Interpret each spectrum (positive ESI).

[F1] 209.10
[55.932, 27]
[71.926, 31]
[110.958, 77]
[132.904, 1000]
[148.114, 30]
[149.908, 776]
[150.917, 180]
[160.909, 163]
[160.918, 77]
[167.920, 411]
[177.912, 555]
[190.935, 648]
Reads as inorganic or metal-containing ion. Observed at 4.1 min.

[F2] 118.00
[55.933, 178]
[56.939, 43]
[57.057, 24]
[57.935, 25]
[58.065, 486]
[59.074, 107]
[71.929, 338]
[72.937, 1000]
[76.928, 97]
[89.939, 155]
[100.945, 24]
Reads as inorganic or metal-containing ion. Observed at 4.1 min.

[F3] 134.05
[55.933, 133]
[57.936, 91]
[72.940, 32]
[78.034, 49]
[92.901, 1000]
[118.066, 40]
Reads as inorganic or metal-containing ion. Observed at 4.1 min.

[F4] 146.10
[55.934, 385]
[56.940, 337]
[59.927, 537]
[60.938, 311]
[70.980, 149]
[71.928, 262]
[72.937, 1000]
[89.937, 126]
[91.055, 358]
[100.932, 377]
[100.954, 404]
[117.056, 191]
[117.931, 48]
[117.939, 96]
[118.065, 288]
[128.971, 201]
Reads as inorganic or metal-containing ion. Observed at 4.1 min.

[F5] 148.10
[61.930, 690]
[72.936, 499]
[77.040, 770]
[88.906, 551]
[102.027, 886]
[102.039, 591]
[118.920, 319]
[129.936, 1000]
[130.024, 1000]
Reads as inorganic or metal-containing ion. A better scan would help confirm this. Observed at 4.1 min.

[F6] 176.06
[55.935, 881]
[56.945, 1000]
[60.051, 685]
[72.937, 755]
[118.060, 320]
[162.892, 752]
Reads as inorganic or metal-containing ion. A better scan would help confirm this. Observed at 4.1 min.

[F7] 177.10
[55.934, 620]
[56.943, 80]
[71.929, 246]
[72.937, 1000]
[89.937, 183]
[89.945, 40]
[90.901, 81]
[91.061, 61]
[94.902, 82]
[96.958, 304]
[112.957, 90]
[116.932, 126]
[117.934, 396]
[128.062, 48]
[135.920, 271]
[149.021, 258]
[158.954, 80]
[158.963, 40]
Reads as inorganic or metal-containing ion. Observed at 4.1 min.

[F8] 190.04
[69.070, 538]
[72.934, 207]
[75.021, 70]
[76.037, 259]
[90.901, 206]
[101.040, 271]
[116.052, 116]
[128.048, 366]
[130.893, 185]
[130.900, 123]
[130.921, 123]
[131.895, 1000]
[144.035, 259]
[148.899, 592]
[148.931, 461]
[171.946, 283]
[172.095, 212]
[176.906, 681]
Reads as inorganic or metal-containing ion. A better scan would help confirm this. Observed at 4.0 min.

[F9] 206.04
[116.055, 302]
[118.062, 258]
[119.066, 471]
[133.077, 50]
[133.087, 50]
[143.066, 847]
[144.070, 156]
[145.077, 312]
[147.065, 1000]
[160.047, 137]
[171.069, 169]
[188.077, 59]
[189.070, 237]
Reads as siloxane background ion. A better scan would help confirm this. Observed at 4.0 min.

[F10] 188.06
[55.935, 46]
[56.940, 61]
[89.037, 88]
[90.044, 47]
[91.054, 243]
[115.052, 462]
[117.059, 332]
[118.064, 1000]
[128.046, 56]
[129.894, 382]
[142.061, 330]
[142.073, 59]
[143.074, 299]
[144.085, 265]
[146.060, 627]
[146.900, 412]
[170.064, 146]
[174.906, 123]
Reads as inorganic or metal-containing ion. A better scan would help confirm this. Observed at 4.0 min.

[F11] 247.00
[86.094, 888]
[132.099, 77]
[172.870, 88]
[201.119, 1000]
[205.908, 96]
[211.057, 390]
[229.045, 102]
Reads as inorganic or metal-containing ion. A better scan would help confirm this. Observed at 4.1 min.

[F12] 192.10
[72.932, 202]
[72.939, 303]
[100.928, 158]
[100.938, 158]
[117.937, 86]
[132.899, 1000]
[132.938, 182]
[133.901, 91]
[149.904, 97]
Reads as inorganic or metal-containing ion. A better scan would help confirm this. Observed at 4.1 min.

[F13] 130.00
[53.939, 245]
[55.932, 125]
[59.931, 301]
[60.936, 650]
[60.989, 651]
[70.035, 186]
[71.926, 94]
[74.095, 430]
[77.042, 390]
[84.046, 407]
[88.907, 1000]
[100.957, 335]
Reads as inorganic or metal-containing ion. Observed at 4.1 min.

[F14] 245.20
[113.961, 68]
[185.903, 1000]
Reads as inorganic or metal-containing ion. A better scan would help confirm this. Observed at 4.1 min.

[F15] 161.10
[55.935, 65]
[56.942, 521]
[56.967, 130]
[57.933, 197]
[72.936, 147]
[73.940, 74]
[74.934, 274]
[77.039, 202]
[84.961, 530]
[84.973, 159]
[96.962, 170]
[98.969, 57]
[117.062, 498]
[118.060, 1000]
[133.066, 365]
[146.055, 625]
Reads as inorganic or metal-containing ion. A better scan would help confirm this. The spectrum may be mixed. Observed at 4.1 min.

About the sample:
Species: Mus musculus
Instrument: ABI Sciex 5600 TripleTOF
Sample metadata: treatment: PCB126; genotype: wild type; material: serum; chromatography: Reversed phase; ACQUITY UPLC BEH C18 (100 x 2.1mm,1.7um)
Title: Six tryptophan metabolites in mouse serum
